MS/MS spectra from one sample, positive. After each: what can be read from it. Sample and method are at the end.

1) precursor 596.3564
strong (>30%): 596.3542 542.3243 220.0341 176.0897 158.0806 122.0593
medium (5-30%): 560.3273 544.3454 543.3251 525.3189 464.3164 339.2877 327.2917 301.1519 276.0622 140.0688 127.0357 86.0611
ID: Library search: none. No confident formula. Losses from the precursor: 3 H2O to 542.3243, C5H8O4 to 464.3164. By mass alone: 86.0611 C4H8NO+. Observed at 7.9 min.

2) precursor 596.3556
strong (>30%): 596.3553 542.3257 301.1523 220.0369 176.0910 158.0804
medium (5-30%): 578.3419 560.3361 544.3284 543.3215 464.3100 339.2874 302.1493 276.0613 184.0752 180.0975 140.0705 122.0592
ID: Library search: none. Tentative formulas, best first: C35H50NO7+ 0.72. If C35H50NO7+: assigned ions: 578.3419 C35H48NO6+, 560.3361 C35H46NO5+, 542.3257 C35H44NO4+, 339.2874 C21H39O3+, 184.0752 C12H10NO+, 176.0910 C7H14NO4+, 158.0804 C7H12NO3+, 140.0705 C7H10NO2+, 122.0592 C7H8NO+. Losses from the precursor: 2 H2O to 560.3361, 3 H2O to 542.3257. Observed at 7.9 min.

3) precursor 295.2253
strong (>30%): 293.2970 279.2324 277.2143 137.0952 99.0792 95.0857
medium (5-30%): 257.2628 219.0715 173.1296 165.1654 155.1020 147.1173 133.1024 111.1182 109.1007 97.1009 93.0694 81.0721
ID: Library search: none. Tentative formulas, best first: C18H31O3+ 0.94. If C18H31O3+: peaks explained: 277.2143 C18H29O2+, 147.1173 C11H15+, 137.0952 C9H13O+, 109.1007 C8H13+, 99.0792 C6H11O+, 97.1009 C7H13+, 95.0857 C7H11+, 93.0694 C7H9+. Losses from the precursor: H2O to 277.2143. Observed at 8.0 min.

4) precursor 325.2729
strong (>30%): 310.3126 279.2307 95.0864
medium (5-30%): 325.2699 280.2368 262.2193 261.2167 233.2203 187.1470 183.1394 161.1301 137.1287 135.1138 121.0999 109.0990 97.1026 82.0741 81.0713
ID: Ion formula probably C20H37O3+. A better scan would help confirm this. Observed at 8.0 min.

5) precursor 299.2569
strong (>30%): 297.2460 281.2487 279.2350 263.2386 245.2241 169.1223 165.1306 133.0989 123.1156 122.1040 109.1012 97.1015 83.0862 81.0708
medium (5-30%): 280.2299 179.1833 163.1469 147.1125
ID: Composition C18H35O3+; not identified further. Observed at 8.0 min.

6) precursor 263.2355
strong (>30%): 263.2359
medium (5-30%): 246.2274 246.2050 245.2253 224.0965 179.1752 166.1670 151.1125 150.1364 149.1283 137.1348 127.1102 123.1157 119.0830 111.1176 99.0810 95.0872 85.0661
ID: Composition C18H31O+; not identified further. Observed at 8.0 min.

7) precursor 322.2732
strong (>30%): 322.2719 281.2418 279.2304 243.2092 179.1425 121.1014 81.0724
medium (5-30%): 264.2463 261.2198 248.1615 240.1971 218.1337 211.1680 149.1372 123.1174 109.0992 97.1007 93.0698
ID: Ion formula probably C20H36NO2+. Observed at 8.0 min.

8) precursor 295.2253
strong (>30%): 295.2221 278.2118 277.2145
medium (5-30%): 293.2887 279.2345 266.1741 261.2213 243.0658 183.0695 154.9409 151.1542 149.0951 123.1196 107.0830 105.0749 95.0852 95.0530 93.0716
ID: Composition C18H31O3+; not identified further. Much of the strong signal is not assigned to this ion. Observed at 8.0 min.

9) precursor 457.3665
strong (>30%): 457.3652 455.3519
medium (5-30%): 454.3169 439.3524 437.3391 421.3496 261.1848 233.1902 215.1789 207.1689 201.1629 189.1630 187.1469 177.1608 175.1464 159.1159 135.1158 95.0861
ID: Composition C30H49O3+; not identified further. A better scan would help confirm this. Confidence 0.97. Observed at 8.1 min.
Structure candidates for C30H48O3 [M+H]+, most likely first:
- CC1CCC2(C=O)CCC3(C)C(=CCC4C5(C)CC(O)C(O)C(C)(C)C5CCC43C)C2C1C (7%)
- CC12COC(C1)C1(C)CCC3(C)C(=CCC4C5(C)CCC(O)C(C)(CO)C5CCC43C)C1C2 (5%)
- Soyasapogenol E, CC1(C)CC(=O)C2(C)CCC3(C)C(=CCC4C5(C)CCC(O)C(C)(CO)C5CCC43C)C2C1 (3%)
- not listed (85%)
Annotated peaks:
- m/z 95.0861 C7H11+
- m/z 135.1158 C10H15+
- m/z 159.1159 C12H15+
- m/z 175.1464 C13H19+
- m/z 187.1469 C14H19+
- m/z 189.1630 C14H21+
- m/z 201.1629 C15H21+
- m/z 215.1789 C16H23+
- m/z 233.1902 C16H25O+
- m/z 261.1848 C17H25O2+
- m/z 439.3524 C30H47O2+
- m/z 457.3652 C30H49O3+ (precursor)

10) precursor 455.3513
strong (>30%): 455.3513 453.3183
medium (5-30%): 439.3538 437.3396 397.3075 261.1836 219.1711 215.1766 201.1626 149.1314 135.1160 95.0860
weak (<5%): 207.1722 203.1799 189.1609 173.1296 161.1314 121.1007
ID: C30H47O3+; most likely C30H46O3 as [M+H]+. No structure assigned. Confidence 0.79. Observed at 8.1 min.
Annotated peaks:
- m/z 95.0860 C7H11+
- m/z 121.1007 C9H13+
- m/z 135.1160 C10H15+
- m/z 149.1314 C11H17+
- m/z 161.1314 C12H17+
- m/z 201.1626 C15H21+
- m/z 203.1799 C15H23+
- m/z 207.1722 C14H23O+
- m/z 261.1836 C17H25O2+
- m/z 397.3075 C27H41O2+
- m/z 437.3396 C30H45O2+
- m/z 455.3513 C30H47O3+ (precursor)

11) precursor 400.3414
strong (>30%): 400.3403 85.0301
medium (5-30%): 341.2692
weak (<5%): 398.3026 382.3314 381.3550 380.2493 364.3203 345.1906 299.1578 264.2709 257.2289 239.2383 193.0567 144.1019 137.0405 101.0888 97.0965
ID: Composition C23H46NO4+; not identified further. Observed at 8.1 min.

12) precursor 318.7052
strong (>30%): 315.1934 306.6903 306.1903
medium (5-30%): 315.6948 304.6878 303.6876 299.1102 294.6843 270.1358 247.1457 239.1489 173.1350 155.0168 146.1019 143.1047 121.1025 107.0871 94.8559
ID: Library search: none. No confident formula. Observed at 8.1 min.

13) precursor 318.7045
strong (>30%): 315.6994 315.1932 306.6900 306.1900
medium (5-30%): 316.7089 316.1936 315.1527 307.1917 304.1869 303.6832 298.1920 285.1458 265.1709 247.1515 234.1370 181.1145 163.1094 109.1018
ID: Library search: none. No confident formula. By mass alone: 109.1018 C8H13+. Observed at 8.1 min.

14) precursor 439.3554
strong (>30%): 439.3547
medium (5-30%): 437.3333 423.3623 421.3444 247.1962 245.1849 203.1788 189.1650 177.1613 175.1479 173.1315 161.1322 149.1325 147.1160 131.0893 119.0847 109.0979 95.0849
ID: Composition C30H47O2+; not identified further. Observed at 8.1 min.

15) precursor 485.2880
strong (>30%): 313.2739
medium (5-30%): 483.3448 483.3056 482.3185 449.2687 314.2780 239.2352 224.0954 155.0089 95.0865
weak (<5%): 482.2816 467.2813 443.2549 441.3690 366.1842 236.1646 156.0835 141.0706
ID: Likely the lipid LPG 16:0 (C22H45O9P, [M+H]+). Confidence 0.75. Observed at 8.1 min.
Annotated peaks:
- m/z 95.0865 C7H11+
- m/z 155.0089 C3H8O5P+
- m/z 239.2352 C16H31O+
- m/z 313.2739 C19H37O3+
- m/z 449.2687 C22H42O7P+

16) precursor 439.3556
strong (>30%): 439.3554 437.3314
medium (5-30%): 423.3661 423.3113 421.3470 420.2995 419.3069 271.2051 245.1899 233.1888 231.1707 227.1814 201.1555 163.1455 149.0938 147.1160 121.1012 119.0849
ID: Ion formula probably C30H47O2+. Observed at 8.1 min.

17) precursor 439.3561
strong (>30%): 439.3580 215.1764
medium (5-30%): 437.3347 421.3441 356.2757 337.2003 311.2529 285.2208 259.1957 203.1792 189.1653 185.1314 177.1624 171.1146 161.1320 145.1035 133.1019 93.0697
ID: Composition C30H47O2+; not identified further. Observed at 8.2 min.

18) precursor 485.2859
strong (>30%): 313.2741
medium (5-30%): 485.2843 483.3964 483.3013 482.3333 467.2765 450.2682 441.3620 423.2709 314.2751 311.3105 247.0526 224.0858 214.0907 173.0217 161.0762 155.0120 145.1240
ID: Likely the lipid LPG 16:0 (C22H45O9P, [M+H]+). Confidence 0.75. Observed at 8.2 min.
Annotated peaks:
- m/z 313.2741 C19H37O3+
- m/z 467.2765 C22H44O8P+
- m/z 485.2843 C22H46O9P+ (precursor)

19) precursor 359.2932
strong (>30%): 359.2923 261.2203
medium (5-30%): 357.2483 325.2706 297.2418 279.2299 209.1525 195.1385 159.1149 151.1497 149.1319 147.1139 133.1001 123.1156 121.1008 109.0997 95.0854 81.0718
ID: Composition C24H39O2+; not identified further. Observed at 8.2 min.

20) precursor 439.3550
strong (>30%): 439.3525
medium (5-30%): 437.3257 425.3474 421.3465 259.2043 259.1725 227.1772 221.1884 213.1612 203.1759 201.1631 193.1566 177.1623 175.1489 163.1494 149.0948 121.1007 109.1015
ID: Composition C30H47O2+; not identified further. Observed at 8.2 min.

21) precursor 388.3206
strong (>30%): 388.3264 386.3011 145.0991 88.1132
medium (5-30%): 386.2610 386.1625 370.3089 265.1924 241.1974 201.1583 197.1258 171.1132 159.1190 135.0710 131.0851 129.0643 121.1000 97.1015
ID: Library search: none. No confident formula. Losses from the precursor: H2O to 370.3089. By mass alone: 131.0851 C10H11+, 97.1015 C7H13+, 88.1132 C5H14N+. Observed at 8.2 min.

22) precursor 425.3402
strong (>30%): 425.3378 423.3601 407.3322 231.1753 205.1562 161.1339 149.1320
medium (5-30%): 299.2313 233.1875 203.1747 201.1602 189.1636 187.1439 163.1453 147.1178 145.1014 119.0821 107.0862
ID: Ion formula probably C29H45O2+. Possibly formed in the source. Confidence 0.82. Observed at 8.2 min.
Annotated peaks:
- m/z 107.0862 C8H11+
- m/z 145.1014 C11H13+
- m/z 147.1178 C11H15+
- m/z 149.1320 C11H17+
- m/z 189.1636 C14H21+
- m/z 205.1562 C14H21O+
- m/z 231.1753 C16H23O+
- m/z 233.1875 C16H25O+
- m/z 407.3322 C29H43O+
- m/z 425.3378 C29H45O2+ (precursor)

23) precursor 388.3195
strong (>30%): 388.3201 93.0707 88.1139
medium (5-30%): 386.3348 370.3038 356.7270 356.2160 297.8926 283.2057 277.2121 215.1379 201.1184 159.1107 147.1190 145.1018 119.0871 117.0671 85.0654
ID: Ion formula probably C25H42NO2+. Much of the strong signal is not assigned to this ion. Observed at 8.2 min.

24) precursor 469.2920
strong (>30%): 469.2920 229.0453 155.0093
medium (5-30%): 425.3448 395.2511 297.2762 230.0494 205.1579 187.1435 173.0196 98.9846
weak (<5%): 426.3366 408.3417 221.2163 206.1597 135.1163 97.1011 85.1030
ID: Tentatively the lipid LPG O-16:1 (C22H45O8P, [M+H]+). Confidence 0.59. Observed at 8.2 min.
Annotated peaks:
- m/z 97.1011 C7H13+
- m/z 98.9846 H4O4P+
- m/z 135.1163 C10H15+
- m/z 155.0093 C3H8O5P+
- m/z 173.0196 C3H10O6P+
- m/z 205.1579 C14H21O+
- m/z 229.0453 C6H14O7P+
- m/z 297.2762 C19H37O2+
- m/z 395.2511 C19H40O6P+
- m/z 469.2920 C22H46O8P+ (precursor)

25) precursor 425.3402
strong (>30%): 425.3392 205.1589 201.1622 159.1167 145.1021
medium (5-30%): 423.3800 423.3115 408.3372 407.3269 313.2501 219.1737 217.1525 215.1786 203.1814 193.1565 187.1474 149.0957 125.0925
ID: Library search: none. Tentative formulas, best first: C29H45O2+ 0.88. If C29H45O2+: assigned ions: 407.3269 C29H43O+, 313.2501 C22H33O+, 219.1737 C15H23O+, 215.1786 C16H23+, 205.1589 C14H21O+, 201.1622 C15H21+, 193.1565 C13H21O+, 187.1474 C14H19+, 159.1167 C12H15+, 149.0957 C10H13O+, 145.1021 C11H13+. Observed at 8.2 min.

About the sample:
Sample origin: Mus musculus
Instrument: maXis
Material: feces
Extract: ethanol-water (9:1)
Method: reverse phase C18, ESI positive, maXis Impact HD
Antibiotics: none
Treatment: normal chow diet
Time: 2 months
Strain: C57Bl/6
Data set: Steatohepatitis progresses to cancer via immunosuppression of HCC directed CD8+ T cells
